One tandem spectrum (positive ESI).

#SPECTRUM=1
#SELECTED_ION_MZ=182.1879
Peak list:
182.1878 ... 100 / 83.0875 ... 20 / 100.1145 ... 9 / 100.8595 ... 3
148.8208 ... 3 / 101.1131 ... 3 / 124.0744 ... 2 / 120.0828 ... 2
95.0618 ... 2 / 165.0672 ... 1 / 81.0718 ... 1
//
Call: Ion formula probably C12H24N+. This scan alone may not settle the call. Observed at 5.7 min. Collision energy 15.

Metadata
Instrument: Waters SYNAPT G2-S
